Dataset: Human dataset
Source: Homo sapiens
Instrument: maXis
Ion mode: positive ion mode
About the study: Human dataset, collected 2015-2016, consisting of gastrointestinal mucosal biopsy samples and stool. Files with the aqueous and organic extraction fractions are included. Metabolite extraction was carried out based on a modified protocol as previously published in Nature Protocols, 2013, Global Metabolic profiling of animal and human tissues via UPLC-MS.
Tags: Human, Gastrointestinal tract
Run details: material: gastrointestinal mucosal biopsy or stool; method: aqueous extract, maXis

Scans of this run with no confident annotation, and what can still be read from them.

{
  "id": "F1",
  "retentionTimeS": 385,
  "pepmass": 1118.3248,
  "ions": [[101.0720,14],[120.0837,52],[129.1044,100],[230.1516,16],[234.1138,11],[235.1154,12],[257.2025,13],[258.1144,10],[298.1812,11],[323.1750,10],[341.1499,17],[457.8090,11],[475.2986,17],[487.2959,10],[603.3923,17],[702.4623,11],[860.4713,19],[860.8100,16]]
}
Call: Small ions: 101.0720 C4H9N2O+.

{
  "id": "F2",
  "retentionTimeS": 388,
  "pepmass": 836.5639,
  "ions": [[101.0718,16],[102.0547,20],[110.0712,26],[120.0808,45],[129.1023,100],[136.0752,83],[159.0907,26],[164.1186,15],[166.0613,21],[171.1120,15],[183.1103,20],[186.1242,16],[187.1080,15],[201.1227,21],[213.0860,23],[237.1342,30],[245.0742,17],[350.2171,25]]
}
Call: Small ions: 102.0547 C4H8NO2+, 101.0718 C4H9N2O+.

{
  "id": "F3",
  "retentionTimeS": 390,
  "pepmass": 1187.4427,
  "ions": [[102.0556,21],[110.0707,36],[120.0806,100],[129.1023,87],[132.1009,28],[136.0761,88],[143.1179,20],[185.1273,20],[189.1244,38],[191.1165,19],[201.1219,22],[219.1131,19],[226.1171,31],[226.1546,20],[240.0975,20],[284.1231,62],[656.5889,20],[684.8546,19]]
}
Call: Small ions: 102.0556 C4H8NO2+.

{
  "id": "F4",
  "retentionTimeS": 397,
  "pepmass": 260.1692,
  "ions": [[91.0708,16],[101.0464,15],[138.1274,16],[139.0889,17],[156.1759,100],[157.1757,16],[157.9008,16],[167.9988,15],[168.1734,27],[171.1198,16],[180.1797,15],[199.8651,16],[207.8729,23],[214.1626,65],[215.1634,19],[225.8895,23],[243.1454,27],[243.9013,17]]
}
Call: Tentative composition C13H26NO2S+. This scan alone may not settle the call.

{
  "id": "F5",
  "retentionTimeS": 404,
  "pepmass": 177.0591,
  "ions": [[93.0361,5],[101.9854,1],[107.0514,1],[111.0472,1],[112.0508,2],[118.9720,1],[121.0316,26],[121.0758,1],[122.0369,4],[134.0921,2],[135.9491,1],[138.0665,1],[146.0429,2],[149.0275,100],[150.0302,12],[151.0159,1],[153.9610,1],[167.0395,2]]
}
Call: Losses from the precursor: C2H4 to 149.0275. Formula candidates: C7H13O3S+, score 0.23.

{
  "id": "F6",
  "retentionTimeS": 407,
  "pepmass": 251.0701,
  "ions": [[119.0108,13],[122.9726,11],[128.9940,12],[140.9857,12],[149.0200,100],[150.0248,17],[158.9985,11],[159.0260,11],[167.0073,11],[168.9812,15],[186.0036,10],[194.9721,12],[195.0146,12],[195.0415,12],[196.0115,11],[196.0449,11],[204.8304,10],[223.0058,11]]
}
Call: Tentative composition C9H11N6OS+. Some main peaks are unassigned, so the spectrum may be mixed.

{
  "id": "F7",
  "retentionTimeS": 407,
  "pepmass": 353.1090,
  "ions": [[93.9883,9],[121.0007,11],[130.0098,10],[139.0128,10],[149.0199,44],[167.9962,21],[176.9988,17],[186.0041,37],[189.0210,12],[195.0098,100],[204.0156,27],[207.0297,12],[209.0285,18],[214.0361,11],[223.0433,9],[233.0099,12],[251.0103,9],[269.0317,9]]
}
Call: Formula candidates: C11H21N4O7S+, score 0.49.

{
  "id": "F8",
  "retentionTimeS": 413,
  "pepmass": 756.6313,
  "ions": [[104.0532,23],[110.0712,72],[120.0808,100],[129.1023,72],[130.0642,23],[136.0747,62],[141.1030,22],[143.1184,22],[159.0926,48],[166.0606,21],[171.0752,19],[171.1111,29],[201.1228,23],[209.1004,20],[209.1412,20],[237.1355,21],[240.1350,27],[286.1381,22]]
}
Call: Not annotated.

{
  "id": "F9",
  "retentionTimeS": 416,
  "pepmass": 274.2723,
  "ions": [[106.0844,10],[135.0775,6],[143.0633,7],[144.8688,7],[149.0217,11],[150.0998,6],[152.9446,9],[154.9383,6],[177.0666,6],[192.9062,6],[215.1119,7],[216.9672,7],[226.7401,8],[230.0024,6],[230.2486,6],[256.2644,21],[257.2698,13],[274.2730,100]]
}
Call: Tentative composition C16H36NO2+.

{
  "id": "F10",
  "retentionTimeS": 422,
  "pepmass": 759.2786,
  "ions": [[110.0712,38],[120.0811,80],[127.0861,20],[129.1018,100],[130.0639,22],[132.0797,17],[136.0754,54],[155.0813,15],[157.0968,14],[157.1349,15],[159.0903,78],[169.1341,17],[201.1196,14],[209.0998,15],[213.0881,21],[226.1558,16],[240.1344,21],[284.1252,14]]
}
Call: Small ions: 157.1349 C8H17N2O+.

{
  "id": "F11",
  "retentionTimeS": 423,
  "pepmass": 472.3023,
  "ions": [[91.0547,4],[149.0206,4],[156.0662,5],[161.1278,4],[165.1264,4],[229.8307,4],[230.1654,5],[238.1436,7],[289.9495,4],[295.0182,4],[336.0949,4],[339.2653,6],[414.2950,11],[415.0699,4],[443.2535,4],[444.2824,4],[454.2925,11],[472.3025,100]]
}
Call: Ion formula C26H43NNaO5+; adduct and structure open. This scan alone may not settle the call.

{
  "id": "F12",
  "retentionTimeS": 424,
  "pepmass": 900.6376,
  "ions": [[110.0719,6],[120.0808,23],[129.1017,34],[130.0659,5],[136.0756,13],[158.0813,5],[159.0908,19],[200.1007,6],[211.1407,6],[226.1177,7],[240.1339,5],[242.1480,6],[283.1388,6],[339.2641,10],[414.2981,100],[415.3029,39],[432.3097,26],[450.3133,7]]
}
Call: Ion formula C52H87N2O10+; adduct and structure open. What was isolated is the M+1 isotope of that ion.

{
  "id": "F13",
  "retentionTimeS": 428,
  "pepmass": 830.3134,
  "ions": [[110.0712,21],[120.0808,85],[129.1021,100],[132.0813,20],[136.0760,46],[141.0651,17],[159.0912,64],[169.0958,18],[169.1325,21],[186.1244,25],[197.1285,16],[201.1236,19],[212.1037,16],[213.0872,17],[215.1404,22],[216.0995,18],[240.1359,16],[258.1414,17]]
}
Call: Small ions: 132.0813 C9H10N+.

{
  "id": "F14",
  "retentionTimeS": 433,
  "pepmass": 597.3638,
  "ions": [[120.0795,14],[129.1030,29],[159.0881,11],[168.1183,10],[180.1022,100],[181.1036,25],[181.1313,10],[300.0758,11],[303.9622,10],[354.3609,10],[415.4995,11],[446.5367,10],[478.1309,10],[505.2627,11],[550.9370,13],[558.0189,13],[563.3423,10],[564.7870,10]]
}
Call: Tentatively Stercobilinogen, CCC1C(=O)NC(Cc2[nH]c(Cc3[nH]c(CC4NC(=O)C(C)C4CC)c(C)c3CCC(=O)O)c(CCC(=O)O)c2C)C1C (C33H48N4O6, [M+H]+). Class: Tetrapyrroles and derivatives. This scan alone may not settle the call.
Candidates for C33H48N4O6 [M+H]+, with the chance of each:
Stercobilinogen, CCC1C(=O)NC(Cc2[nH]c(Cc3[nH]c(CC4NC(=O)C(C)C4CC)c(C)c3CCC(=O)O)c(CCC(=O)O)c2C)C1C: 0.66
not listed: 0.34
Fragment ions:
159.0881 C5H11N4O2+
180.1022 C10H14NO2+
300.0758 C18H10N3O2+

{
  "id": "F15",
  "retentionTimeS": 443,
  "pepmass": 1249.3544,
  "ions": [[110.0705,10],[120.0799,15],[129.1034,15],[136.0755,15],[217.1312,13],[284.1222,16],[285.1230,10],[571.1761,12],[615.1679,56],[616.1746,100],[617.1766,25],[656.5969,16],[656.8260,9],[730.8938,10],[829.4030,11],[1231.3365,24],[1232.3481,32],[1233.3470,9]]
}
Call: Losses from the precursor: H2O to 1231.3365.

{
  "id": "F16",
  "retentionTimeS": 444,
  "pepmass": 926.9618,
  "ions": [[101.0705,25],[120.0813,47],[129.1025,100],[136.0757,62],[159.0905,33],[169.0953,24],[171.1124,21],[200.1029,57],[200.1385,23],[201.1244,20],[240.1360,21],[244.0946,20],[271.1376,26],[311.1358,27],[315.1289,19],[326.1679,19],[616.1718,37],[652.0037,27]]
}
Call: Small ions: 101.0705 C4H9N2O+.

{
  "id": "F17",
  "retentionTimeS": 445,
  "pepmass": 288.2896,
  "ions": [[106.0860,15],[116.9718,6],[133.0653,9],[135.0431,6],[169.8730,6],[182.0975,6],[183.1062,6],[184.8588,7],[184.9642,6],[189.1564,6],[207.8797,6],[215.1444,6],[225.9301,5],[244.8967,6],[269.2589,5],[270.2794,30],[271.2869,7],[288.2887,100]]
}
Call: Tentative composition C17H38NO2+.

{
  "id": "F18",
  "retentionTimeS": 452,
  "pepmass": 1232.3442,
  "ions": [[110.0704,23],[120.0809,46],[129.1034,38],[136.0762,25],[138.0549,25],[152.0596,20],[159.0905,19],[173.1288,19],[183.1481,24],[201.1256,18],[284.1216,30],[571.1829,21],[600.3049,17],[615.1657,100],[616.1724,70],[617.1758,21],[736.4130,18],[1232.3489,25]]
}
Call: No confident match or formula.

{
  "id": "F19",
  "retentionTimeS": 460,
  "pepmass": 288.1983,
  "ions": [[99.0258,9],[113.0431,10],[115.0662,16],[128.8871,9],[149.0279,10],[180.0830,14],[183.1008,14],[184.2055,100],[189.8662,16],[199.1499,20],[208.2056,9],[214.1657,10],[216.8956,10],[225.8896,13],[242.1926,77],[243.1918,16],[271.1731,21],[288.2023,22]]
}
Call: [M+H]+ of C15H29NO2S; a weak lead is 2-undecyl-1,3-thiazolidine-4-carboxylic Acid, CCCCCCCCCCCC1NC(C(=O)O)CS1 or something close to it.
Candidates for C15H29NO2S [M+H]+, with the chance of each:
2-undecyl-1,3-thiazolidine-4-carboxylic Acid, CCCCCCCCCCCC1NC(C(=O)O)CS1: 0.54
not listed: 0.46
Fragment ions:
99.0258 C5H7S+ (C10H23NO2 lost)
113.0431 C6H9S+ (C9H21NO2 lost)
184.2055 C12H26N+ (C3H4O2S lost)
199.1499 C12H23S+ (C3H7NO2 lost)
208.2056 C14H26N+ (CH4O2S lost)
242.1926 C14H28NS+ (CH2O2 lost)
271.1731 C15H27O2S+ (NH3 lost)

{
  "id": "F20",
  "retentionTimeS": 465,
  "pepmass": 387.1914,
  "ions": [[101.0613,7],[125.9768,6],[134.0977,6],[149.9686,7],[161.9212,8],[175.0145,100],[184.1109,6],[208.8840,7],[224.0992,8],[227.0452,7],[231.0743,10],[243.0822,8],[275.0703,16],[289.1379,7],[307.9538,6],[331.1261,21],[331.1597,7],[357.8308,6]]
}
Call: Tentative composition C21H27N2O5+.
Fragment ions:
134.0977 C9H12N+
184.1109 C13H14N+
227.0452 C12H7N2O3+ (C9H20O2 lost)
231.0743 C12H11N2O3+ (C9H16O2 lost)
243.0822 C18H11O+ (C3H16N2O4 lost)
331.1261 C17H19N2O5+ (C4H8 lost)

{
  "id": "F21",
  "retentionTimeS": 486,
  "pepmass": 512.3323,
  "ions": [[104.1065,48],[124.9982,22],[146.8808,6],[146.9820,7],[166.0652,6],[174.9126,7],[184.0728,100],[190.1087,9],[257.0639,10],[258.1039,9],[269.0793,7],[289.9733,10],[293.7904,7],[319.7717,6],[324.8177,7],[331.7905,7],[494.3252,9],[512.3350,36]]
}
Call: Tentative composition C24H51NO8P+.
Fragment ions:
104.1065 C5H14NO+
124.9982 C2H6O4P+
166.0652 C12H8N+
184.0728 C5H15NO4P+
190.1087 C8H16NO4+
494.3252 C24H49NO7P+ (H2O lost)
512.3350 C24H51NO8P+ (precursor)

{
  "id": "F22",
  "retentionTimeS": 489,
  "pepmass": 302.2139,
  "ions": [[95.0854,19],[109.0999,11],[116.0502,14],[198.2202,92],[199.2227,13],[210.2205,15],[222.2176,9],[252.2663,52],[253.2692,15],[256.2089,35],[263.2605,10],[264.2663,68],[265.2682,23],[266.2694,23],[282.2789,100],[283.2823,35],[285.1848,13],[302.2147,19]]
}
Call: Losses from the precursor: CH2O2 to 256.2089.

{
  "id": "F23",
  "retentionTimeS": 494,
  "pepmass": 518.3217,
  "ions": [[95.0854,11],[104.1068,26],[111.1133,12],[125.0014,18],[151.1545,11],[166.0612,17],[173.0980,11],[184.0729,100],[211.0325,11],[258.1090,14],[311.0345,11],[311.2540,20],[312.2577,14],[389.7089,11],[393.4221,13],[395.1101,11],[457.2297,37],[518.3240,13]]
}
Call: Tentative composition C26H49NO7P+. Class: Glycerophospholipids.
Fragment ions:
95.0854 C7H11+
104.1068 C5H14NO+
166.0612 C5H13NO3P+
184.0729 C5H15NO4P+
258.1090 C8H21NO6P+
518.3240 C26H49NO7P+ (precursor)

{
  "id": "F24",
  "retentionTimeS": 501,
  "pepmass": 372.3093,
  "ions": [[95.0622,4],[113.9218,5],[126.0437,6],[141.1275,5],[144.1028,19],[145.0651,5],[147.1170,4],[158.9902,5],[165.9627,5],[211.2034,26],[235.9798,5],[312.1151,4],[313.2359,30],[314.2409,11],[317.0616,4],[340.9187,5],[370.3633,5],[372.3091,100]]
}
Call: Tentative composition C21H42NO4+.

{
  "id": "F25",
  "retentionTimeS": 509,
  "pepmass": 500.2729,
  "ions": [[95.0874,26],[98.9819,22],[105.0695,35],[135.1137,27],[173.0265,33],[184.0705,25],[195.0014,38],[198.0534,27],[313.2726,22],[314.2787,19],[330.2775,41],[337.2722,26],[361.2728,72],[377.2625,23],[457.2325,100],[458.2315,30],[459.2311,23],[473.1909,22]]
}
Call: Tentatively the lipid LPE 18:2 (C23H44NO7P, [M+Na]+). This scan alone may not settle the call.
Fragment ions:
105.0695 C8H9+
195.0014 C3H9NaO6P+
313.2726 C19H37O3+ (C4H7NNaO4P lost)
314.2787 C20H37NNa+ (C3H7O7P lost)
361.2728 C21H38NaO3+ (C2H6NO4P lost)
377.2625 C21H38NaO4+ (C2H6NO3P lost)
457.2325 C21H39NaO7P+ (C2H5N lost)
458.2315 C20H38NNaO7P+ (C3H6 lost)
